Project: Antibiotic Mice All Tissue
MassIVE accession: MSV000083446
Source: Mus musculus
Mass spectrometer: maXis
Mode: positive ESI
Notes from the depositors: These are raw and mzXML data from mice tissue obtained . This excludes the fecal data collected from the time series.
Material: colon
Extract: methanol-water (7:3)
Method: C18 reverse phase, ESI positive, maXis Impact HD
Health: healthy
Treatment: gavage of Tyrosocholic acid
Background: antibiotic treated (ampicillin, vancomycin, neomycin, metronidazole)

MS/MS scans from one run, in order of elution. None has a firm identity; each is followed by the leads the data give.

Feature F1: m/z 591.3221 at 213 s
299.1620 999
281.1526 827 C19H21O2+
327.1555 779 C15H23N2O6+
317.1718 721
309.1443 643 C15H21N2O5+
201.1219 539 C9H17N2O3+
279.1334 533 C14H19N2O4+
345.1679 461 C15H25N2O7+
229.1535 397 C11H21N2O3+
187.1477 360 C14H19+
422.2235 360
251.1411 332
300.1606 331 C18H22NO3+
233.1308 322 C18H17+
Call: Ion C26H47N4O11+, likely [M+H]+ of C26H46N4O11; structure open.

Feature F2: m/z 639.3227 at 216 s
263.1387 999 C14H19N2O3+
236.1134 478 C9H18NO6+
295.1644 456 C15H23N2O4+
313.1746 450 C15H25N2O5+
323.1606 417
331.1856 382 C15H27N2O6+
349.1970 318
341.1706 315 C16H25N2O6+
279.1341 310 C14H19N2O4+
293.1489 249 C15H21N2O4+
116.0709 228 C5H10NO2+
470.2281 220
265.1532 214 C14H21N2O3+
218.1017 201 C9H16NO5+
Call: Tentative composition C30H47N4O11+.
Chance of each structure for C30H46N4O11 [M+H]+: CC(C)CC(NC(=O)C(NCC(=O)C(O)C(O)C(O)CO)C(C)O)C(=O)NC(Cc1ccccc1)C(=O)N1CCCC1C(=O)O (in silico): 14%; none of these: 86%

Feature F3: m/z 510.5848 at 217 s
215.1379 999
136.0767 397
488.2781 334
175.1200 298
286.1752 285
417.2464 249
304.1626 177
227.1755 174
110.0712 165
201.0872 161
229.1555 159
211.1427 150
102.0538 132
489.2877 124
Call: Fragments with one fitting formula: 102.0538 C4H8NO2+. No confident formula. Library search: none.

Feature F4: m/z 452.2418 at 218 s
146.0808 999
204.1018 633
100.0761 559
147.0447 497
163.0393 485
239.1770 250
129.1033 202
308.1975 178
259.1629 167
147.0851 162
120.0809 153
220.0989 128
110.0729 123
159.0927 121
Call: Fragments with one fitting formula: 146.0808 C6H12NO3+, 129.1033 C6H13N2O+, 120.0809 C8H10N+. No confident formula. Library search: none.

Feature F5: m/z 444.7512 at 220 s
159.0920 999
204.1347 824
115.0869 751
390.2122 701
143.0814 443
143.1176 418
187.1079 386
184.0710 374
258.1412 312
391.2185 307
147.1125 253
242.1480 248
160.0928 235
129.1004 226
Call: Fragments with one fitting formula: 115.0869 C5H11N2O+. No confident formula. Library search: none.

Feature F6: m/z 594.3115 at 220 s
189.0857 999 C7H13N2O4+
161.0926 943 C6H13N2O3+
199.1073 468 C9H15N2O3+
500.2652 465
244.1275 447 C10H18N3O4+
129.1028 413 C6H13N2O+
356.1491 397
227.1045 362
246.1806 361 C11H24N3O3+
215.1384 351 C10H19N2O3+
226.1186 295 C10H16N3O3+
143.0821 293 C6H11N2O2+
229.1555 273 C11H21N2O3+
116.0705 266 C5H10NO2+
Call: Tentative composition C25H48N5O9S+. Another ion of the same compound would help confirm this.

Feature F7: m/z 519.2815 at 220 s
211.1434 999 C11H19N2O2+
120.0801 947 C8H10N+
229.1553 557 C11H21N2O3+
116.0717 531 C5H10NO2+
136.0739 393
219.1458 352 C8H19N4O3+
239.1392 257 C12H19N2O3+
175.1189 237 C6H15N4O2+
257.1548 226 C17H21O2+
263.1362 208
201.1243 191 C9H17N2O3+
147.1124 184 C6H15N2O2+
177.0496 179 C5H9N2O5+
212.1447 152
Call: Tentative composition C26H39N4O7+. Likely class: Carboxylic acids and derivatives. A better scan would help confirm this.

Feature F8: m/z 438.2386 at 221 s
147.0440 999 C9H7O2+
204.1014 591 C12H14NO2+
201.0529 226
119.0499 161 C8H7O+
206.1159 145 C12H16NO2+
292.2007 134 C16H26N3O2+ (C9H6O2 lost)
148.0483 125
275.1773 125
256.0618 97 C14H10NO4+ (C11H22N2 lost)
120.0800 66 C8H10N+
294.2187 66
205.1046 65
291.0667 64
323.0929 62
Call: Tentatively Dicoumaroyl Spermidine, O=C(C=Cc1ccc(O)cc1)NCCCCNCCCNC(=O)C=Cc1ccc(O)cc1 or a related isomer (C25H31N3O4, [M+H]+).
Chance of each structure for C25H31N3O4 [M+H]+: Dicoumaroyl Spermidine, O=C(C=Cc1ccc(O)cc1)NCCCCNCCCNC(=O)C=Cc1ccc(O)cc1: 26%; O=C1CC(c2ccc(O)cc2)NCCCN(C(=O)C=Cc2ccc(O)cc2)CCCCN1: 11%; O=C1CC(c2ccc(O)cc2)NCCCCN(C(=O)C=Cc2ccc(O)cc2)CCCN1 (in silico): 3%; none of these: 60%

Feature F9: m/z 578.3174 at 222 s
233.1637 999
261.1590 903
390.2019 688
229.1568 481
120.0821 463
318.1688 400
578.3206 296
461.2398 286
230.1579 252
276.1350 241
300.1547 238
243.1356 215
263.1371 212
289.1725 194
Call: No confident formula. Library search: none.

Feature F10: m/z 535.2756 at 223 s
245.1498 999 C11H21N2O4+
225.1603 624 C12H21N2O2+
263.1388 614 C14H19N2O3+
120.0803 559 C8H10N+
116.0726 483
132.0651 431 C5H10NO3+
215.1387 385 C10H19N2O3+
273.1440 245 C12H21N2O5+
276.1357 237
231.1096 234
253.1541 219 C13H21N2O3+
197.1278 186 C10H17N2O2+
243.1734 176 C17H23O+
264.1400 165
Call: Ion C26H39N4O8+, likely [M+H]+ of C26H38N4O8; structure open. Likely class: Polypeptides.

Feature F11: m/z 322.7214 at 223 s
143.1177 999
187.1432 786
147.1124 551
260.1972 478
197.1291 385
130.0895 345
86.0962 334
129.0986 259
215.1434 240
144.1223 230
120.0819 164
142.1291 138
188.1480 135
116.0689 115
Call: Fragments with one fitting formula: 116.0689 C5H10NO2+, 86.0962 C5H12N+. No confident formula. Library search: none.

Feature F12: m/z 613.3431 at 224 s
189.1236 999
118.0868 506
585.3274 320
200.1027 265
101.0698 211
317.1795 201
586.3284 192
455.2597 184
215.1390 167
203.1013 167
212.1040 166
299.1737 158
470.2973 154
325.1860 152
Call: Fragments with one fitting formula: 118.0868 C5H12NO2+, 101.0698 C4H9N2O+. No confident formula. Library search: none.

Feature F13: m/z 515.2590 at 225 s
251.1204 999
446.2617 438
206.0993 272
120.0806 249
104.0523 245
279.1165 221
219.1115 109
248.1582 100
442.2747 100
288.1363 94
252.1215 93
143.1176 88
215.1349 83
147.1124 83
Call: Fragments with one fitting formula: 120.0806 C8H10N+. No confident formula. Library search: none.

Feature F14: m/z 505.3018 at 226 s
229.1544 999 C11H21N2O3+
136.0751 387 C8H10NO+
230.1569 129
249.1601 117 C14H21N2O2+
183.1501 63 C10H19N2O+
233.1291 32
Call: Tentatively CCC(C)C(NC(=O)C1CCCN1C(=O)C(NC(=O)C(N)Cc1ccc(O)cc1)C(C)CC)C(=O)O or a related isomer (C26H40N4O6, [M+H]+). Likely class: Polypeptides.
Chance of each structure for C26H40N4O6 [M+H]+: CCC(C)C(NC(=O)C1CCCN1C(=O)C(NC(=O)C(N)Cc1ccc(O)cc1)C(C)CC)C(=O)O: 38%; CCC(C)C(NC(=O)C1CCCN1C(=O)C(CC(C)C)NC(=O)C(N)Cc1ccc(O)cc1)C(=O)O (in silico): 3%; CCC(C)C(NC(=O)C(N)Cc1ccc(O)cc1)C(=O)N1CCCC1C(=O)NC(CC(C)C)C(=O)O (in silico): 3%; none of these: 56%

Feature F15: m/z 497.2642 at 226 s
173.1286 999 C8H17N2O2+
442.2767 998
255.1438 982
189.0681 971 C15H9+
272.1059 963 C19H14NO+
161.0755 844
290.1203 844
113.0714 585 C5H9N2O+
272.1735 489
201.1226 450 C9H17N2O3+
136.0773 371
343.1765 359
371.1739 335
175.1198 295
Call: Tentative composition C28H37N2O6+. A better scan would help confirm this.
Chance of each structure for C28H36N2O6 [M+H]+: COc1cc(C=CC(=O)NCCCCCCCCNC(=O)C=Cc2ccc(O)c(OC)c2)ccc1O: 17%; none of these: 83%
